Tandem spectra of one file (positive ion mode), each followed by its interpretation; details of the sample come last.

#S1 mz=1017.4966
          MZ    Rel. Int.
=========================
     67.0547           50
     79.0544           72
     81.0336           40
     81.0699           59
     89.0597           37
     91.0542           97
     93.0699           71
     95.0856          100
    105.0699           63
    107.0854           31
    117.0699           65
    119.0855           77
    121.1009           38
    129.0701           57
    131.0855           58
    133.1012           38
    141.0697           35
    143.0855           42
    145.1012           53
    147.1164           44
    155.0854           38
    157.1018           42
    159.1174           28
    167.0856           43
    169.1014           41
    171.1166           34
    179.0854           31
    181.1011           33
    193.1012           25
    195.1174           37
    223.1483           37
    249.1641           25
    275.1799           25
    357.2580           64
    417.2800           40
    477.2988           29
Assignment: Small ions: 171.1166 C13H15+, 169.1014 C13H13+, 159.1174 C12H15+, 157.1018 C12H13+, 155.0854 C12H11+, 147.1164 C11H15+, 145.1012 C11H13+, 143.0855 C11H11+, 141.0697 C11H9+, 131.0855 C10H11+, 129.0701 C10H9+, 121.1009 C9H13+, 119.0855 C9H11+, 117.0699 C9H9+, 107.0854 C8H11+, 105.0699 C8H9+, 95.0856 C7H11+, 93.0699 C7H9+, 91.0542 C7H7+, 89.0597 C4H9O2+, 81.0699 C6H9+, 81.0336 C5H5O+, 79.0544 C6H7+, 67.0547 C5H7+. tR 6.8 min.

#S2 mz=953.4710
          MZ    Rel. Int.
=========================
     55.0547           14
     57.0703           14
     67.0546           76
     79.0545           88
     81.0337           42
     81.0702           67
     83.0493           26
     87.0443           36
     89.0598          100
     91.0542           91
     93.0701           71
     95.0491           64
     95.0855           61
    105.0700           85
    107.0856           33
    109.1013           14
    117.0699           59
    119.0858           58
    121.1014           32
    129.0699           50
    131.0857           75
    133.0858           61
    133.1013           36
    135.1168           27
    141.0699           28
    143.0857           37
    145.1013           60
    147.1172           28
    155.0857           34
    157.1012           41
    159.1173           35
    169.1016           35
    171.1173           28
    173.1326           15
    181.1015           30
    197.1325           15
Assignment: Small ions: 173.1326 C13H17+, 171.1173 C13H15+, 169.1016 C13H13+, 159.1173 C12H15+, 157.1012 C12H13+, 155.0857 C12H11+, 147.1172 C11H15+, 145.1013 C11H13+, 143.0857 C11H11+, 141.0699 C11H9+, 135.1168 C10H15+, 131.0857 C10H11+, 129.0699 C10H9+, 121.1014 C9H13+, 119.0858 C9H11+, 117.0699 C9H9+, 109.1013 C8H13+, 107.0856 C8H11+, 105.0700 C8H9+, 95.0855 C7H11+, 95.0491 C6H7O+, 93.0701 C7H9+, 91.0542 C7H7+, 89.0598 C4H9O2+, 87.0443 C4H7O2+, 83.0493 C5H7O+, 81.0702 C6H9+, 81.0337 C5H5O+, 79.0545 C6H7+, 67.0546 C5H7+, 57.0703 C4H9+, 55.0547 C4H7+. tR 6.9 min.

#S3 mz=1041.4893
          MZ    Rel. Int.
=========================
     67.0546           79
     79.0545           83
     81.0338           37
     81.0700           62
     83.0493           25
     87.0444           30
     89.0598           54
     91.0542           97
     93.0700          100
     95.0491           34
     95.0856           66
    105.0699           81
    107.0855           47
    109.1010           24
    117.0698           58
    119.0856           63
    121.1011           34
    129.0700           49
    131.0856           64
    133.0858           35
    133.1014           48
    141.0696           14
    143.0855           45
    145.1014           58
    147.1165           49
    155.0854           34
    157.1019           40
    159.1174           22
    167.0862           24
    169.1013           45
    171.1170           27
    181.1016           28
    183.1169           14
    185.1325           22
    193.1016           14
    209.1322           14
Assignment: Small ions: 171.1170 C13H15+, 169.1013 C13H13+, 167.0862 C13H11+, 159.1174 C12H15+, 155.0854 C12H11+, 147.1165 C11H15+, 145.1014 C11H13+, 143.0855 C11H11+, 141.0696 C11H9+, 131.0856 C10H11+, 129.0700 C10H9+, 121.1011 C9H13+, 119.0856 C9H11+, 117.0698 C9H9+, 109.1010 C8H13+, 107.0855 C8H11+, 105.0699 C8H9+, 95.0856 C7H11+, 95.0491 C6H7O+, 93.0700 C7H9+, 91.0542 C7H7+, 89.0598 C4H9O2+, 87.0444 C4H7O2+, 83.0493 C5H7O+, 81.0700 C6H9+, 81.0338 C5H5O+, 79.0545 C6H7+, 67.0546 C5H7+. tR 7.0 min.

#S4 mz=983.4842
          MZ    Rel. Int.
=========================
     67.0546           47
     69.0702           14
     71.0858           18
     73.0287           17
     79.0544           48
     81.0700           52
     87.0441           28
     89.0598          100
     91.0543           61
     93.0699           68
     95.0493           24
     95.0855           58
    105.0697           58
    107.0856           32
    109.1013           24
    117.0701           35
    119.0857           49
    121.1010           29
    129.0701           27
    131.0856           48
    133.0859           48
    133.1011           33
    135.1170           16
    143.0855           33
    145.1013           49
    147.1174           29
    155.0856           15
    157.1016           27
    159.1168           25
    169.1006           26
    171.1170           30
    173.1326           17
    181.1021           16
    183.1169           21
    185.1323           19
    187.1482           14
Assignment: Small ions: 173.1326 C13H17+, 171.1170 C13H15+, 159.1168 C12H15+, 157.1016 C12H13+, 155.0856 C12H11+, 147.1174 C11H15+, 145.1013 C11H13+, 143.0855 C11H11+, 135.1170 C10H15+, 131.0856 C10H11+, 129.0701 C10H9+, 121.1010 C9H13+, 119.0857 C9H11+, 117.0701 C9H9+, 109.1013 C8H13+, 107.0856 C8H11+, 105.0697 C8H9+, 95.0855 C7H11+, 95.0493 C6H7O+, 93.0699 C7H9+, 91.0543 C7H7+, 89.0598 C4H9O2+, 87.0441 C4H7O2+, 81.0700 C6H9+, 79.0544 C6H7+, 73.0287 C3H5O2+, 71.0858 C5H11+, 69.0702 C5H9+, 67.0546 C5H7+. tR 7.2 min.

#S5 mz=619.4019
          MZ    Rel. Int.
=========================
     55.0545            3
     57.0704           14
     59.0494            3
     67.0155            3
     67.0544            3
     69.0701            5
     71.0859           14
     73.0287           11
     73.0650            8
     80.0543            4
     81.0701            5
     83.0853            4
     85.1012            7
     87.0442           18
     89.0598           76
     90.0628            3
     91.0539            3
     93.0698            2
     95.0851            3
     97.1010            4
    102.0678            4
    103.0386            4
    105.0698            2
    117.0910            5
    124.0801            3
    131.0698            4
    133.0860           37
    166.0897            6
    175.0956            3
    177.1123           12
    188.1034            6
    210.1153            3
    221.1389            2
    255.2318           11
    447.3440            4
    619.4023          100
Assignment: Tentative composition C30H60NaO11+. Another ion of the same compound would help confirm this. (p = 0.64). tR 7.2 min.
Peak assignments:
619.4023 = precursor
255.2318 = C16H31O2+
131.0698 = C6H11O3+
117.0910 = C6H13O2+
103.0386 = C4H7O3+
97.1010 = C7H13+
89.0598 = C4H9O2+
87.0442 = C4H7O2+
85.1012 = C6H13+
83.0853 = C6H11+
81.0701 = C6H9+
73.0650 = C4H9O+
73.0287 = C3H5O2+
71.0859 = C5H11+
69.0701 = C5H9+
67.0155 = C2H4NaO+
57.0704 = C4H9+
55.0545 = C4H7+

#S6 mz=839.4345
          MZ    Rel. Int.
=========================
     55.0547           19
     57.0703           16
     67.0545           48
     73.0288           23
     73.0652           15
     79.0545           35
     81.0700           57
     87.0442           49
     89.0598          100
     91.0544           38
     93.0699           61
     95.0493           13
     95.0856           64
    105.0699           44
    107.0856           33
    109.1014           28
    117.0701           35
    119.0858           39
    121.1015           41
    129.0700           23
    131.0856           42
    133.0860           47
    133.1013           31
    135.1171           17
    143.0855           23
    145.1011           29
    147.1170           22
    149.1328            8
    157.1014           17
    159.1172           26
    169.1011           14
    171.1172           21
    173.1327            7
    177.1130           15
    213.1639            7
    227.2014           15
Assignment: Small ions: 173.1327 C13H17+, 171.1172 C13H15+, 169.1011 C13H13+, 159.1172 C12H15+, 157.1014 C12H13+, 149.1328 C11H17+, 147.1170 C11H15+, 145.1011 C11H13+, 143.0855 C11H11+, 135.1171 C10H15+, 131.0856 C10H11+, 129.0700 C10H9+, 121.1015 C9H13+, 119.0858 C9H11+, 117.0701 C9H9+, 109.1014 C8H13+, 107.0856 C8H11+, 105.0699 C8H9+, 95.0856 C7H11+, 95.0493 C6H7O+, 93.0699 C7H9+, 91.0544 C7H7+, 89.0598 C4H9O2+, 87.0442 C4H7O2+, 81.0700 C6H9+, 79.0545 C6H7+, 73.0652 C4H9O+, 73.0288 C3H5O2+, 67.0545 C5H7+, 57.0703 C4H9+, 55.0547 C4H7+. tR 7.6 min.

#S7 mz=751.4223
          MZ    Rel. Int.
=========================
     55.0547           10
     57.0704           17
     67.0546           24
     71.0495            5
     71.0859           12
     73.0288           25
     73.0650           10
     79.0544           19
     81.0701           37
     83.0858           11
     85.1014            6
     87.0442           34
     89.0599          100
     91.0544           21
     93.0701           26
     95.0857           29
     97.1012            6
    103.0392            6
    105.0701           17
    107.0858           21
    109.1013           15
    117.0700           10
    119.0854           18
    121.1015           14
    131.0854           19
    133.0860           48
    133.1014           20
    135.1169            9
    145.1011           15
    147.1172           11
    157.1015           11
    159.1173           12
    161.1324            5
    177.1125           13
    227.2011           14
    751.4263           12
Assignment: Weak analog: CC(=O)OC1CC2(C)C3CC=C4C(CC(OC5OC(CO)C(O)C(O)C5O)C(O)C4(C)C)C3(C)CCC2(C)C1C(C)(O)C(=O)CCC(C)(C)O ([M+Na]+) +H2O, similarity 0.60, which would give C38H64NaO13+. Formula candidates: C33H68O16P+ (score 0.14, explains 100%); C35H63N2O15+ (score 0.13, explains 100%); C38H64NaO13+ (score 0.10, explains 100%). Small ions: 161.1324 C12H17+, 159.1173 C12H15+, 157.1015 C12H13+, 147.1172 C11H15+, 145.1011 C11H13+, 135.1169 C10H15+, 131.0854 C10H11+, 121.1015 C9H13+, 119.0854 C9H11+, 117.0700 C9H9+, 109.1013 C8H13+, 107.0858 C8H11+, 105.0701 C8H9+, 103.0392 C4H7O3+, 97.1012 C7H13+, 95.0857 C7H11+, 93.0701 C7H9+, 91.0544 C7H7+, 89.0599 C4H9O2+, 87.0442 C4H7O2+, 85.1014 C6H13+, 83.0858 C6H11+, 81.0701 C6H9+, 79.0544 C6H7+, 73.0650 C4H9O+, 73.0288 C3H5O2+, 71.0859 C5H11+, 71.0495 C4H7O+, 67.0546 C5H7+, 57.0704 C4H9+, 55.0547 C4H7+. tR 7.6 min.

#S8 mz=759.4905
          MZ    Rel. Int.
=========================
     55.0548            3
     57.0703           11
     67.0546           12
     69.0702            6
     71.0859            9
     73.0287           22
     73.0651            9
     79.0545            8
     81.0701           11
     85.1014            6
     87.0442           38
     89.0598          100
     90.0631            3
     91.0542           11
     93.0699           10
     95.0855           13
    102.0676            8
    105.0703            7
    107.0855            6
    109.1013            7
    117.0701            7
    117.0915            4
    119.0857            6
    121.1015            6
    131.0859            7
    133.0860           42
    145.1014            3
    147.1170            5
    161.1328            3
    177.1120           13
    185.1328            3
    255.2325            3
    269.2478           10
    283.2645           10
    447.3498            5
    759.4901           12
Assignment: Formula candidates: C40H71O13+ (score 0.12, explains 96%). Small ions: 147.1170 C11H15+, 131.0859 C10H11+, 121.1015 C9H13+, 119.0857 C9H11+, 117.0701 C9H9+, 109.1013 C8H13+, 107.0855 C8H11+, 105.0703 C8H9+, 95.0855 C7H11+, 93.0699 C7H9+, 91.0542 C7H7+, 89.0598 C4H9O2+, 87.0442 C4H7O2+, 85.1014 C6H13+, 81.0701 C6H9+, 79.0545 C6H7+, 73.0651 C4H9O+, 73.0287 C3H5O2+, 71.0859 C5H11+, 69.0702 C5H9+, 67.0546 C5H7+, 57.0703 C4H9+. tR 7.8 min.

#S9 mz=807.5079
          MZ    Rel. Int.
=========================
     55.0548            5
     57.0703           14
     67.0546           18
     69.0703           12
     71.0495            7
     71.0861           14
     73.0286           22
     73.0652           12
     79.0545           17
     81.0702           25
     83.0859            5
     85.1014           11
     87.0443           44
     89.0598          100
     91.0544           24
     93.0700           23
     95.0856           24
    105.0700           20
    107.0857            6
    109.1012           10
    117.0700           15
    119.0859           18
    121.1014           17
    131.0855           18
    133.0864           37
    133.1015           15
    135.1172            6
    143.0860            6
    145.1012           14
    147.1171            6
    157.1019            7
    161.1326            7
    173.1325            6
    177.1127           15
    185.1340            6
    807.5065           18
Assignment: Small ions: 173.1325 C13H17+, 161.1326 C12H17+, 147.1171 C11H15+, 145.1012 C11H13+, 143.0860 C11H11+, 135.1172 C10H15+, 131.0855 C10H11+, 121.1014 C9H13+, 119.0859 C9H11+, 117.0700 C9H9+, 109.1012 C8H13+, 107.0857 C8H11+, 105.0700 C8H9+, 95.0856 C7H11+, 93.0700 C7H9+, 91.0544 C7H7+, 89.0598 C4H9O2+, 87.0443 C4H7O2+, 85.1014 C6H13+, 83.0859 C6H11+, 81.0702 C6H9+, 79.0545 C6H7+, 73.0652 C4H9O+, 73.0286 C3H5O2+, 71.0861 C5H11+, 71.0495 C4H7O+, 69.0703 C5H9+, 67.0546 C5H7+, 57.0703 C4H9+, 55.0548 C4H7+. tR 7.8 min.

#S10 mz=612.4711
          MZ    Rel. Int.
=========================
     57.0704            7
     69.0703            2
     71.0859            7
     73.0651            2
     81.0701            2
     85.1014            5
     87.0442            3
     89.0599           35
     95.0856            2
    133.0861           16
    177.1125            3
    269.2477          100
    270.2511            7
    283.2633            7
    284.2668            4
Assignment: Small ions: 89.0599 C4H9O2+, 71.0859 C5H11+, 57.0704 C4H9+. tR 7.8 min.

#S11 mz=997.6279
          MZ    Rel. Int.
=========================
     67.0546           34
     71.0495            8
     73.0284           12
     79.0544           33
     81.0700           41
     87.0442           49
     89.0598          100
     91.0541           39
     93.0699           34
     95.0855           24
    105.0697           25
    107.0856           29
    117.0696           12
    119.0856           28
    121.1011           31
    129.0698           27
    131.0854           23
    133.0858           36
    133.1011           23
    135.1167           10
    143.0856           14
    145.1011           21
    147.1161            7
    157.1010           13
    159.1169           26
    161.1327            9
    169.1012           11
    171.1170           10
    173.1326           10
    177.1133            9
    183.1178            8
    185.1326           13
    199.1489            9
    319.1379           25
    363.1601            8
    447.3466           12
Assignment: Small ions: 173.1326 C13H17+, 171.1170 C13H15+, 169.1012 C13H13+, 161.1327 C12H17+, 159.1169 C12H15+, 157.1010 C12H13+, 145.1011 C11H13+, 143.0856 C11H11+, 135.1167 C10H15+, 131.0854 C10H11+, 129.0698 C10H9+, 121.1011 C9H13+, 119.0856 C9H11+, 117.0696 C9H9+, 107.0856 C8H11+, 105.0697 C8H9+, 95.0855 C7H11+, 93.0699 C7H9+, 91.0541 C7H7+, 89.0598 C4H9O2+, 87.0442 C4H7O2+, 81.0700 C6H9+, 79.0544 C6H7+, 73.0284 C3H5O2+, 71.0495 C4H7O+, 67.0546 C5H7+. tR 8.0 min.

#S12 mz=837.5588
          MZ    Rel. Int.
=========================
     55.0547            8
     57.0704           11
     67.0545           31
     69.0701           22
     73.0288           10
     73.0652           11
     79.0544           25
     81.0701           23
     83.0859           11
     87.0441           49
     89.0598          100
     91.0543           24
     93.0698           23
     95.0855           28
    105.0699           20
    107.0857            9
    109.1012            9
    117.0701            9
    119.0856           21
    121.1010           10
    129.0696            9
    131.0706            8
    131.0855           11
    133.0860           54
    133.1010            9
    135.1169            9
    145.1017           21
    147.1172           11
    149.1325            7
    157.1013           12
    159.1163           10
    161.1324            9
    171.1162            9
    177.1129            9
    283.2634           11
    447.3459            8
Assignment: Small ions: 161.1324 C12H17+, 159.1163 C12H15+, 157.1013 C12H13+, 149.1325 C11H17+, 147.1172 C11H15+, 145.1017 C11H13+, 135.1169 C10H15+, 131.0855 C10H11+, 131.0706 C6H11O3+, 129.0696 C10H9+, 121.1010 C9H13+, 119.0856 C9H11+, 117.0701 C9H9+, 109.1012 C8H13+, 107.0857 C8H11+, 105.0699 C8H9+, 95.0855 C7H11+, 93.0698 C7H9+, 91.0543 C7H7+, 89.0598 C4H9O2+, 87.0441 C4H7O2+, 83.0859 C6H11+, 81.0701 C6H9+, 79.0544 C6H7+, 73.0652 C4H9O+, 73.0288 C3H5O2+, 69.0701 C5H9+, 67.0545 C5H7+, 57.0704 C4H9+, 55.0547 C4H7+. tR 8.1 min.

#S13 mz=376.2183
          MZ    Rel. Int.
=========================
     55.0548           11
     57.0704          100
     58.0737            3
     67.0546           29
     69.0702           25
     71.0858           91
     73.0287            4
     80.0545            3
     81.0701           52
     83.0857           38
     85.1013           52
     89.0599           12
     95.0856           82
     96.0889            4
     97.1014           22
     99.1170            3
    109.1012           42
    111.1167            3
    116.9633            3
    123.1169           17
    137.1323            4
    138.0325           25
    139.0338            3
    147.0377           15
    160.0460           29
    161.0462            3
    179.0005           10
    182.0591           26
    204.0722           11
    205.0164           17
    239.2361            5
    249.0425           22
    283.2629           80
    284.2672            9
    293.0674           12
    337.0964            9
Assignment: Small ions: 123.1169 C9H15+, 109.1012 C8H13+, 97.1014 C7H13+, 95.0856 C7H11+, 89.0599 C4H9O2+, 85.1013 C6H13+, 83.0857 C6H11+, 81.0701 C6H9+, 71.0858 C5H11+, 69.0702 C5H9+, 67.0546 C5H7+, 57.0704 C4H9+, 55.0548 C4H7+. tR 8.1 min.

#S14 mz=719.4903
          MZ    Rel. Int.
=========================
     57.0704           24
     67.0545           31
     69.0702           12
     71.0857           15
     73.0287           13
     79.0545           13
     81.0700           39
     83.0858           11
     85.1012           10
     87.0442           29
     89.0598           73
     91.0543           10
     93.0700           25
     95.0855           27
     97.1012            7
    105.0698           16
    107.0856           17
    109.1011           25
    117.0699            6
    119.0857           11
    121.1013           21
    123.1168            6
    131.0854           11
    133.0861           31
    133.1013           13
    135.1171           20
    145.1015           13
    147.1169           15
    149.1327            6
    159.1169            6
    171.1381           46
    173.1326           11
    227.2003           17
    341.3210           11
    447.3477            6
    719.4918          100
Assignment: Small ions: 173.1326 C13H17+, 171.1381 C10H19O2+, 159.1169 C12H15+, 149.1327 C11H17+, 147.1169 C11H15+, 145.1015 C11H13+, 135.1171 C10H15+, 131.0854 C10H11+, 123.1168 C9H15+, 121.1013 C9H13+, 119.0857 C9H11+, 117.0699 C9H9+, 109.1011 C8H13+, 107.0856 C8H11+, 105.0698 C8H9+, 97.1012 C7H13+, 95.0855 C7H11+, 93.0700 C7H9+, 91.0543 C7H7+, 89.0598 C4H9O2+, 87.0442 C4H7O2+, 85.1012 C6H13+, 83.0858 C6H11+, 81.0700 C6H9+, 79.0545 C6H7+, 73.0287 C3H5O2+, 71.0857 C5H11+, 69.0702 C5H9+, 67.0545 C5H7+, 57.0704 C4H9+. tR 8.3 min.

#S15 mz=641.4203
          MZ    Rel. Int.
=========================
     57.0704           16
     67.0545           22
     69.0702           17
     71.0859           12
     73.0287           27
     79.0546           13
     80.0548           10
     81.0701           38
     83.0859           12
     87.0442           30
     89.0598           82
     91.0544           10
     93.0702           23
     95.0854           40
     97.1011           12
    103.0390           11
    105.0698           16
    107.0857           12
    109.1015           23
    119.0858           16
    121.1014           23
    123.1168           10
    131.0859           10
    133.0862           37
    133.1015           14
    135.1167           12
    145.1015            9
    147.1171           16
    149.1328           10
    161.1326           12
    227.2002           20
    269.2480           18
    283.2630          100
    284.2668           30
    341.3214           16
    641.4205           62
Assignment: Small ions: 161.1326 C12H17+, 149.1328 C11H17+, 147.1171 C11H15+, 145.1015 C11H13+, 135.1167 C10H15+, 131.0859 C10H11+, 123.1168 C9H15+, 121.1014 C9H13+, 119.0858 C9H11+, 109.1015 C8H13+, 107.0857 C8H11+, 105.0698 C8H9+, 103.0390 C4H7O3+, 97.1011 C7H13+, 95.0854 C7H11+, 93.0702 C7H9+, 91.0544 C7H7+, 89.0598 C4H9O2+, 87.0442 C4H7O2+, 83.0859 C6H11+, 81.0701 C6H9+, 79.0546 C6H7+, 73.0287 C3H5O2+, 71.0859 C5H11+, 69.0702 C5H9+, 67.0545 C5H7+, 57.0704 C4H9+. tR 8.3 min.

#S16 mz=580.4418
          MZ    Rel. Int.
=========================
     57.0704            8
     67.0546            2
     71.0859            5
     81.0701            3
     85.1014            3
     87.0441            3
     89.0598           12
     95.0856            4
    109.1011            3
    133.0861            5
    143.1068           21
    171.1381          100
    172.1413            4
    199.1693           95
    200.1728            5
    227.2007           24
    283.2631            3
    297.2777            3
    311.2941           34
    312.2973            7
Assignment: [M+NH4]+ of C30H58O9, probably CCCCCCCCCC(=O)OCCOCCOCCOCCOCCOCCOC(=O)CCCCCCC. (p = 0.73). tR 8.5 min.
Peak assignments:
311.2941 = C20H39O2+
227.2007 = C14H27O2+
199.1693 = C12H23O2+ (piece *CCOC(=O)CCCCCCCCC)
171.1381 = C10H19O2+
143.1068 = C8H15O2+ (piece *OC(=O)CCCCCCC)
89.0598 = C4H9O2+
71.0859 = C5H11+ (piece *CCCCC)
57.0704 = C4H9+ (piece *CCCC)
Structure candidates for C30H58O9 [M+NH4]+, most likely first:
CCCCCCCCCC(=O)OCCOCCOCCOCCOCCOCCOC(=O)CCCCCCC, p=0.73
CCCCCCCCCC(=O)OCCOCCOCCOCCOCCOCCOC(=O)C(CC)CCCC, p=0.06
something else, p=0.21

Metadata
Sample origin: Homo sapiens
Instrument: Q Exactive
Sample: material: feces; swab type: S1; method: C18 RP-UHPLC Q Exactive positive; extract: 90% ethanol
Study: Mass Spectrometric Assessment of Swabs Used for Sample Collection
Keywords: Swab, metabolomics, GNPS, feces
